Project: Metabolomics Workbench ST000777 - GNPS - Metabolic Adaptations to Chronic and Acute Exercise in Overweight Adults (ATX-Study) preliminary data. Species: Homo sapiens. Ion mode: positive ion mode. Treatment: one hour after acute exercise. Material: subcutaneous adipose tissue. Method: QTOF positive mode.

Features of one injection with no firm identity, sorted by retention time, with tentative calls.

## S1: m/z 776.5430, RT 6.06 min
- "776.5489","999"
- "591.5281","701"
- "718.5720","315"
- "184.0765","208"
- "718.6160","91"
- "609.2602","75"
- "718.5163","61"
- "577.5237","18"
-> C41H79NO10P+; most likely C41H78NO10P as [M+H]+. No structure assigned. Likely class: Glycerophospholipids.
Assigned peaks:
- 776.5489 = C41H79NO10P+ precursor
- 184.0765 = C12H10NO+

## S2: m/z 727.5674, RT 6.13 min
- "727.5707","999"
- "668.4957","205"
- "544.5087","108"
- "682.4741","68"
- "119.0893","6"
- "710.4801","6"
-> Likely the lipid SM 34:0;O2 (C39H81N2O6P, [M+Na]+). A better scan would help confirm this.
Assigned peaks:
- 727.5707 = C39H81N2NaO6P+ precursor
- 668.4957 = C36H72NNaO6P+ (loss of C3H9N)

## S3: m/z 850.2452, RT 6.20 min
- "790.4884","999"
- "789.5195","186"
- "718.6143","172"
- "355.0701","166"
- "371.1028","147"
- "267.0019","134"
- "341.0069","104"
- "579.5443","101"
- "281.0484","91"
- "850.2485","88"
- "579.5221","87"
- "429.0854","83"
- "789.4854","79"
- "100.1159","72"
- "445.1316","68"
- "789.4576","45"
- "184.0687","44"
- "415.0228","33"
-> Likely siloxane background ion. A better scan would help confirm this.

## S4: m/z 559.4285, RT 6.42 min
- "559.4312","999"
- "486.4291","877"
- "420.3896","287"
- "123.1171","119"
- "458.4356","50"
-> Tentative composition C33H60NaO5+.
Assigned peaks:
- 559.4312 = C33H60NaO5+ precursor
- 123.1171 = C9H15+

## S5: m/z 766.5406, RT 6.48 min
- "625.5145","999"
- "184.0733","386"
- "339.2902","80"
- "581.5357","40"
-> Ion formula C43H77NO8P+; adduct and structure open.

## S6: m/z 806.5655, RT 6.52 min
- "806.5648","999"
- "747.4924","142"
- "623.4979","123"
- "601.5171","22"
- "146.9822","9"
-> Tentative composition C46H81NO8P+. Likely class: Glycerophospholipids.
Assigned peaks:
- 806.5648 = C46H81NO8P+ precursor
- 747.4924 = C43H72O8P+ (loss of C3H9N)
- 601.5171 = C39H69O4+

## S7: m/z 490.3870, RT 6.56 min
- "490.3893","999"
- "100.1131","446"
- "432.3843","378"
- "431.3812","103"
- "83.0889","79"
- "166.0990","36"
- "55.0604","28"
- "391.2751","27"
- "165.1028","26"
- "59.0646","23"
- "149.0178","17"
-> C30H52NO4+; most likely C30H51NO4 as [M+H]+. No structure assigned. Likely class: Steroids and steroid derivatives. A better scan would help confirm this.
Assigned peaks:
- 490.3893 = C30H52NO4+ precursor
- 432.3843 = C28H50NO2+ (loss of C2H2O2)
- 100.1131 = C6H14N+

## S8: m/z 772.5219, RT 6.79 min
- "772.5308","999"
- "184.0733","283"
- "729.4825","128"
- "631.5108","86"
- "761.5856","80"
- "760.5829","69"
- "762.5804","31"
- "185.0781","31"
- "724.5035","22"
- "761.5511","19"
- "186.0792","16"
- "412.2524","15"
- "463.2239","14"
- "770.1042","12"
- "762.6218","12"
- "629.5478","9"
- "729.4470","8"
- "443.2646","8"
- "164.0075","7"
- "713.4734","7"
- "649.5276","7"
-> Tentative composition C43H76NNaO7P+. Likely class: Glycerophospholipids.
Assigned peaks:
- 772.5308 = C43H76NNaO7P+ precursor
- 729.4825 = C41H71NaO7P+ (loss of C2H5N)
- 724.5035 = C42H72NNaO5P+ (loss of CH4O2)
- 631.5108 = C39H70NO3P+•

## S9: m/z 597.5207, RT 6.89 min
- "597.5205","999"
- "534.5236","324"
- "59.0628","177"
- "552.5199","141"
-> Tentative composition C35H69N2O5+. This ion alone may not settle the call.

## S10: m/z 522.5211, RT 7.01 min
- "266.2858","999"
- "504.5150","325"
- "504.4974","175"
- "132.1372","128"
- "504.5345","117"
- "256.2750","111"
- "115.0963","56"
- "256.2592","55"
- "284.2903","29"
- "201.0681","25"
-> Formula candidates: C34H68NO2+ 0.68. Assuming C34H68NO2+: assigned ions: 504.5150 C34H66NO+, 266.2858 C18H36N+.

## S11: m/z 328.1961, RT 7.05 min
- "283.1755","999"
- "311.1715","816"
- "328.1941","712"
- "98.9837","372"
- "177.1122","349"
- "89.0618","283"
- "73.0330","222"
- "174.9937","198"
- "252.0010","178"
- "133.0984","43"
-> Precursor loses NH3 to 311.1715, CH3NO to 283.1755.

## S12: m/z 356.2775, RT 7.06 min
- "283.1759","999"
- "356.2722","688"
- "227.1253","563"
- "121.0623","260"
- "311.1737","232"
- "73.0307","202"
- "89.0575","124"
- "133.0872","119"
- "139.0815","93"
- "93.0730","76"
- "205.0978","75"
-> Tentative composition C20H38NO4+. This spectrum alone may not be enough to confirm it.

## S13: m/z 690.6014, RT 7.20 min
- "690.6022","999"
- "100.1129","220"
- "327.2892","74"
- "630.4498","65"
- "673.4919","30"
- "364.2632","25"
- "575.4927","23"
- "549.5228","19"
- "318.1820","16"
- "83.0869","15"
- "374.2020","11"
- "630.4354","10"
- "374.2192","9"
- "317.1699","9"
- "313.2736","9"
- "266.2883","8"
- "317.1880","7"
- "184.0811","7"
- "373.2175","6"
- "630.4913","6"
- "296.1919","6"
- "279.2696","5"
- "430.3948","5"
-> Formula candidates: C43H80NO5+ 0.56. Assuming C43H80NO5+: fragments: 549.5228 C36H69O3+, 364.2632 C25H34NO+, 327.2892 C20H39O3+.

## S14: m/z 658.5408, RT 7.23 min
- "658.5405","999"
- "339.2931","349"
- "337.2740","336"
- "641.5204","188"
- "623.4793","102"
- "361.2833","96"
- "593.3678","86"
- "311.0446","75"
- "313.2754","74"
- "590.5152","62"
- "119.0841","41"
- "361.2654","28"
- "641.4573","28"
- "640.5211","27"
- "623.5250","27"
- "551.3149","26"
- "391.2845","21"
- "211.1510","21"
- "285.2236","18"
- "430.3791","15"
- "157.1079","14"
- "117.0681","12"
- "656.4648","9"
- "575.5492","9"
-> Tentative composition C41H72NO5+. Likely class: Glycerolipids. A better scan would help confirm this.
Assigned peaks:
- 658.5405 = C41H72NO5+ precursor
- 590.5152 = C37H68NO4+ (loss of C4H4O)
- 391.2845 = C24H39O4+
- 339.2931 = C24H37N+•
- 337.2740 = C21H37O3+
- 313.2754 = C19H37O3+

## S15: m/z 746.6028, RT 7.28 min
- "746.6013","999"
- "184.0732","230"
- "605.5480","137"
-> Likely the lipid PC O-34:1 (C42H84NO7P, [M+H]+).
Assigned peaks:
- 746.6013 = C42H85NO7P+ precursor
- 605.5480 = C39H73O4+ (loss of C3H12NO3P)
- 184.0732 = C5H15NO4P+
